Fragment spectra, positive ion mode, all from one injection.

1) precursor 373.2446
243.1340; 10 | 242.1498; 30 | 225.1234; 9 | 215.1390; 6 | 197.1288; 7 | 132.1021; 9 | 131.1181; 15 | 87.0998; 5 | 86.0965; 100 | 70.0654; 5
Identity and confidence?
Tentatively Gln-Leu-Ile, CCC(C)C(NC(=O)C(CC(C)C)NC(=O)C(N)CCC(N)=O)C(=O)O or a related isomer (C17H32N4O5, [M+H]+). Class: Carboxylic acids and derivatives. (p = 0.51). tR 2.6 min.
Assigned peaks: 243.1340 C11H19N2O4+; 242.1498 C11H20N3O3+; 225.1234 C11H17N2O3+; 215.1390 C10H19N2O3+; 197.1288 C10H17N2O2+; 132.1021 C6H14NO2+; 131.1181 C6H15N2O+; 86.0965 C5H12N+; 70.0654 C4H8N+

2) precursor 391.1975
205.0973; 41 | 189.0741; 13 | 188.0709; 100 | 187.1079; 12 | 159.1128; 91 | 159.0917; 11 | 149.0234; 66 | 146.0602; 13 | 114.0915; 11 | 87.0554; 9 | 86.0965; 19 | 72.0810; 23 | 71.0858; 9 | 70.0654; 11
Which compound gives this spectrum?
Tentatively CC(C)C(NC(=O)C(N)CO)C(=O)NC(Cc1c[nH]c2ccccc12)C(=O)O or a related isomer (C19H26N4O5, [M+H]+). (p = 0.52). tR 2.6 min.
Possible structures for C19H26N4O5 [M+H]+ (probability): CC(C)C(N)C(=O)NC(CO)C(=O)NC(Cc1c[nH]c2ccccc12)C(=O)O, p=0.21; CC(C)C(NC(=O)C(N)CO)C(=O)NC(Cc1c[nH]c2ccccc12)C(=O)O, p=0.03; something else, p=0.76
Assigned peaks: 205.0973 C11H13N2O2+; 188.0709 C11H10NO2+; 187.1079 C8H15N2O3+; 159.1128 C7H15N2O2+; 159.0917 C10H11N2+; 149.0234 C8H5O3+; 146.0602 C9H8NO+; 114.0915 C6H12NO+; 87.0554 C3H7N2O+; 86.0965 C5H12N+; 72.0810 C4H10N+; 71.0858 C5H11+; 70.0654 C4H8N+

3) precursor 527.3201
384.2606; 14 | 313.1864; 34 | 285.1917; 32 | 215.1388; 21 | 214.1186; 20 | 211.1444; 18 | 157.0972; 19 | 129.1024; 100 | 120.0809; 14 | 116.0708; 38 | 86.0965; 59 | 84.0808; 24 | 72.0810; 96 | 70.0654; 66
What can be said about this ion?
Ion C24H43N6O7+, likely [M+H]+ of C24H42N6O7; structure open. This scan alone may not settle the call. (p = 0.71). tR 2.6 min.
Assigned peaks: 384.2606 C18H34N5O4+; 313.1864 C14H25N4O4+; 285.1917 C13H25N4O3+; 215.1388 C10H19N2O3+; 214.1186 C9H16N3O3+; 211.1444 C11H19N2O2+; 157.0972 C7H13N2O2+; 129.1024 C6H13N2O+; 120.0809 C8H10N+; 116.0708 C5H10NO2+; 86.0965 C5H12N+; 84.0808 C5H10N+; 72.0810 C4H10N+; 70.0654 C4H8N+

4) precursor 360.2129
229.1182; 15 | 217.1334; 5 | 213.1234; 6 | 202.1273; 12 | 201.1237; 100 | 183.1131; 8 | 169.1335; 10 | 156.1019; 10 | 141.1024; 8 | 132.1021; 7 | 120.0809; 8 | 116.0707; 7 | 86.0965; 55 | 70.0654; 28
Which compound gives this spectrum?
Tentatively Asp-Ile-Ile, CCC(C)C(NC(=O)C(NC(=O)C(N)CC(=O)O)C(C)CC)C(=O)O or a related isomer (C16H29N3O6, [M+H]+). (p = 0.51). tR 2.6 min.
Assigned peaks: 229.1182 C10H17N2O4+; 217.1334 C13H17N2O+; 213.1234 C10H17N2O3+; 201.1237 C9H17N2O3+; 183.1131 C9H15N2O2+; 169.1335 C9H17N2O+; 156.1019 C8H14NO2+; 141.1024 C7H13N2O+; 132.1021 C6H14NO2+; 120.0809 C8H10N+; 116.0707 C5H10NO2+; 86.0965 C5H12N+; 70.0654 C4H8N+

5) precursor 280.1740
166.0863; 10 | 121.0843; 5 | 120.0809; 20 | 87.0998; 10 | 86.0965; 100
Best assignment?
Best ion formula, uncertain: C15H23N2O3+. The selected precursor is its M+1 isotope peak. (p = 0.52). tR 2.6 min.

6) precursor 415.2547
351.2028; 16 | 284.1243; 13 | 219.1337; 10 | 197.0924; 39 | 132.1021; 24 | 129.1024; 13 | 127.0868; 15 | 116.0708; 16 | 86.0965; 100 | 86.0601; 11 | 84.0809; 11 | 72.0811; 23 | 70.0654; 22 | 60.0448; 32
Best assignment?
Ion C19H35N4O6+, likely [M+H]+ of C19H34N4O6; structure open. (p = 0.73). tR 2.6 min.
Assigned peaks: 351.2028 C17H27N4O4+ (loss of C2H8O2); 284.1243 C12H18N3O5+; 219.1337 C9H19N2O4+; 197.0924 C9H13N2O3+; 132.1021 C6H14NO2+; 129.1024 C6H13N2O+; 127.0868 C6H11N2O+; 116.0708 C5H10NO2+; 86.0965 C5H12N+; 86.0601 C4H8NO+; 84.0809 C5H10N+; 72.0811 C4H10N+; 70.0654 C4H8N+; 60.0448 C2H6NO+

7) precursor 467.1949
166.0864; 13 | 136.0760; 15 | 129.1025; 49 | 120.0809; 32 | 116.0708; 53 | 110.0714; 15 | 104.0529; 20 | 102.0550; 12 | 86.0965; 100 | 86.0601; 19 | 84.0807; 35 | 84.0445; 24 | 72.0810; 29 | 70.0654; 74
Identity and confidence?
Small ions: 136.0760 C8H10NO+, 129.1025 C6H13N2O+, 120.0809 C8H10N+, 116.0708 C5H10NO2+, 110.0714 C5H8N3+, 102.0550 C4H8NO2+, 86.0965 C5H12N+, 86.0601 C4H8NO+, 84.0807 C5H10N+, 84.0445 C4H6NO+, 72.0810 C4H10N+, 70.0654 C4H8N+. Commonly read as 120.0809 (phenylalanine immonium), 110.0714 (histidine immonium), 86.0965 (leucine or isoleucine immonium), though other structures fit. No confident formula. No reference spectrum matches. tR 2.6 min.

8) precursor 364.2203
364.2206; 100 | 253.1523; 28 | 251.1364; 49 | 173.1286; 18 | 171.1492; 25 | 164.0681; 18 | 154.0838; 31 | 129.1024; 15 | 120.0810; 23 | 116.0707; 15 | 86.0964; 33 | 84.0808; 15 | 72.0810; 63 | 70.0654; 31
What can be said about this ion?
Small ions: 173.1286 C8H17N2O2+, 171.1492 C9H19N2O+, 129.1024 C6H13N2O+, 120.0810 C8H10N+, 116.0707 C5H10NO2+, 86.0964 C5H12N+, 84.0808 C5H10N+, 72.0810 C4H10N+, 70.0654 C4H8N+. Commonly read as 120.0810 (phenylalanine immonium), 86.0964 (leucine or isoleucine immonium), 84.0808 (lysine or pipecolate immonium), though other structures fit. No confident formula. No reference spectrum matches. tR 2.6 min.

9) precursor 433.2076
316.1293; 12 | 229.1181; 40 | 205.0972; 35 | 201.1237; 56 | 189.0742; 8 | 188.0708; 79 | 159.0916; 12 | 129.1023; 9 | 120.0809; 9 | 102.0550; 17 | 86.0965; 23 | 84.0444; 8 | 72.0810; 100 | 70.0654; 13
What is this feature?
Tentatively CC(C)C(N)C(=O)NC(CCC(=O)O)C(=O)NC(Cc1c[nH]c2ccccc12)C(=O)O or a related isomer (C21H28N4O6, [M+H]+). (p = 0.52). tR 2.6 min.
Possible structures for C21H28N4O6 [M+H]+ (probability): CC(C)C(N)C(=O)NC(CCC(=O)O)C(=O)NC(Cc1c[nH]c2ccccc12)C(=O)O, p=0.34; CC(C)C(NC(=O)C(N)CCC(=O)O)C(=O)NC(Cc1c[nH]c2ccccc12)C(=O)O, p=0.07; something else, p=0.59
Assigned peaks: 316.1293 C16H18N3O4+; 229.1181 C10H17N2O4+; 205.0972 C11H13N2O2+; 201.1237 C9H17N2O3+; 188.0708 C11H10NO2+; 159.0916 C10H11N2+; 129.1023 C6H13N2O+; 120.0809 C8H10N+; 102.0550 C4H8NO2+; 86.0965 C5H12N+; 84.0444 C4H6NO+; 72.0810 C4H10N+; 70.0654 C4H8N+

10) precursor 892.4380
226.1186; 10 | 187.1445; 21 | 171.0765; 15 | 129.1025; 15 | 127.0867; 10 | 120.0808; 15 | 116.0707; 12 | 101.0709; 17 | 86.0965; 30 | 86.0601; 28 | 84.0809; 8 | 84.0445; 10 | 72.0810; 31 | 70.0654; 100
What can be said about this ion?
Small ions: 171.0765 C7H11N2O3+, 129.1025 C6H13N2O+, 127.0867 C6H11N2O+, 120.0808 C8H10N+, 116.0707 C5H10NO2+, 101.0709 C4H9N2O+, 86.0965 C5H12N+, 86.0601 C4H8NO+, 84.0809 C5H10N+, 84.0445 C4H6NO+, 72.0810 C4H10N+, 70.0654 C4H8N+. Commonly read as 120.0808 (phenylalanine immonium), 86.0965 (leucine or isoleucine immonium), 70.0654 (proline immonium), though other structures fit. No confident formula. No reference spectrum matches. tR 2.6 min.

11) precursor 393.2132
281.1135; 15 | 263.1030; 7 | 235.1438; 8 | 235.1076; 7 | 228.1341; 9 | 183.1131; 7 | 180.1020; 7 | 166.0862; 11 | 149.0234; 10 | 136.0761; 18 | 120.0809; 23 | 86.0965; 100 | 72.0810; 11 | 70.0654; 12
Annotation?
Ion C19H29N4O5+, likely [M+H]+ of C19H28N4O5; structure open. (p = 0.98). tR 2.6 min.
Possible structures for C19H28N4O5 [M+H]+ (probability): Ile-Asn-Phe, CCC(C)C(N)C(=O)NC(CC(N)=O)C(=O)NC(Cc1ccccc1)C(=O)O, p=0.30; Leu-Asn-Phe, CC(C)CC(N)C(=O)NC(CC(N)=O)C(=O)NC(Cc1ccccc1)C(=O)O, p=0.04; something else, p=0.66
Assigned peaks: 281.1135 C13H17N2O5+; 263.1030 C13H15N2O4+; 235.1438 C13H19N2O2+; 235.1076 C12H15N2O3+; 228.1341 C10H18N3O3+; 183.1131 C9H15N2O2+; 180.1020 C10H14NO2+; 166.0862 C9H12NO2+; 149.0234 C8H5O3+; 136.0761 C8H10NO+; 120.0809 C8H10N+; 86.0965 C5H12N+; 72.0810 C4H10N+; 70.0654 C4H8N+

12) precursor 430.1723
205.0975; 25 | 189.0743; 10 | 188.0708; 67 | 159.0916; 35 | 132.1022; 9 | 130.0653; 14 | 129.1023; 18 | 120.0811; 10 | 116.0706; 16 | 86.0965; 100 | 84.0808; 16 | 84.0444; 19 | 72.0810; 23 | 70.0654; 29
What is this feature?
Ion C20H24N5O6+, likely [M+H]+ of C20H23N5O6; structure open. (p = 0.77). tR 2.6 min.
Possible structures for C20H23N5O6 [M+H]+ (probability): NC(=O)CC(NC(=O)C1CCC(=O)N1)C(=O)NC(Cc1c[nH]c2ccccc12)C(=O)O, p=0.13; something else, p=0.87
Assigned peaks: 205.0975 C11H13N2O2+; 188.0708 C11H10NO2+; 159.0916 C10H11N2+; 132.1022 C6H14NO2+; 130.0653 C9H8N+; 129.1023 C6H13N2O+; 120.0811 C8H10N+; 116.0706 C5H10NO2+; 86.0965 C5H12N+; 84.0808 C5H10N+; 84.0444 C4H6NO+; 72.0810 C4H10N+; 70.0654 C4H8N+

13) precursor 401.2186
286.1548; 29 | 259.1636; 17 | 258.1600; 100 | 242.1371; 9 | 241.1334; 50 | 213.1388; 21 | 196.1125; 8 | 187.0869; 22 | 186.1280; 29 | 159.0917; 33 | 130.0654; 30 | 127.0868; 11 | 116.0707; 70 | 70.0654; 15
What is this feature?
[M+H]+ of C21H28N4O4; probably CC(C)C(NC(=O)C(N)Cc1c[nH]c2ccccc12)C(=O)N1CCCC1C(=O)O or a near isomer. Class: Carboxylic acids and derivatives. (p = 0.77). tR 2.6 min.
Possible structures for C21H28N4O4 [M+H]+ (probability): CC(C)C(NC(=O)C(N)Cc1c[nH]c2ccccc12)C(=O)N1CCCC1C(=O)O, p=0.77; something else, p=0.23
Assigned peaks: 286.1548 C16H20N3O2+; 258.1600 C15H20N3O+; 241.1334 C15H17N2O+; 213.1388 C14H17N2+; 196.1125 C14H14N+; 187.0869 C11H11N2O+; 186.1280 C13H16N+; 159.0917 C10H11N2+; 130.0654 C9H8N+; 127.0868 C6H11N2O+; 116.0707 C5H10NO2+; 70.0654 C4H8N+

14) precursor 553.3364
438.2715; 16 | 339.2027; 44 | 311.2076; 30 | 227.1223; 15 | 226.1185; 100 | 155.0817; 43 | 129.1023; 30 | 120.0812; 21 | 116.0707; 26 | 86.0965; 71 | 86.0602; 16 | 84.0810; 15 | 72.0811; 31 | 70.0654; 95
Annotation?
Best ion formula, uncertain: C26H45N6O7+. This scan alone may not settle the call. (p = 0.69). tR 2.6 min.
Possible structures for C26H44N6O7 [M+H]+ (probability): CCC(C)C(NC(=O)C(N)CC(N)=O)C(=O)N1CCCC1C(=O)N1CCCC1C(=O)NC(CC(C)C)C(=O)O, p=0.22; CCC(C)C(NC(=O)C1CCCN1C(=O)C1CCCN1C(=O)C(NC(=O)C(N)CC(N)=O)C(C)CC)C(=O)O (in silico), p=0.06; something else, p=0.72
Assigned peaks: 438.2715 C21H36N5O5+; 339.2027 C16H27N4O4+; 226.1185 C10H16N3O3+; 155.0817 C7H11N2O2+; 129.1023 C6H13N2O+; 120.0812 C8H10N+; 116.0707 C5H10NO2+; 86.0965 C5H12N+; 86.0602 C4H8NO+; 84.0810 C5H10N+; 72.0811 C4H10N+; 70.0654 C4H8N+

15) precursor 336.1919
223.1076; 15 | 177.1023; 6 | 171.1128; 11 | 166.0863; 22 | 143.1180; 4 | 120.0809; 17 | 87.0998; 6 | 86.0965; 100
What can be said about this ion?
Tentatively Ile-Gly-Phe, CCC(C)C(N)C(=O)NCC(=O)NC(Cc1ccccc1)C(=O)O or a related isomer (C17H25N3O4, [M+H]+). Class: Polypeptides. (p = 0.61). tR 2.7 min.
Possible structures for C17H25N3O4 [M+H]+ (probability): Ile-Gly-Phe, CCC(C)C(N)C(=O)NCC(=O)NC(Cc1ccccc1)C(=O)O, p=0.61; Leu-Gly-Phe, CC(C)CC(N)C(=O)NCC(=O)NC(Cc1ccccc1)C(=O)O, p=0.15; something else, p=0.24
Assigned peaks: 223.1076 C11H15N2O3+; 177.1023 C10H13N2O+; 171.1128 C8H15N2O2+; 166.0863 C9H12NO2+; 143.1180 C7H15N2O+; 120.0809 C8H10N+; 86.0965 C5H12N+

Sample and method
Sample origin: Prevotella disiens
MS platform: Q Exactive
Preparation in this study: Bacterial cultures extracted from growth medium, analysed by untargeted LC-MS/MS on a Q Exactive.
This injection: treatment: no bile acids (control); time: 72 h; material: bacterial culture; strain: G000613345 | Prevotella disiens A022
Project: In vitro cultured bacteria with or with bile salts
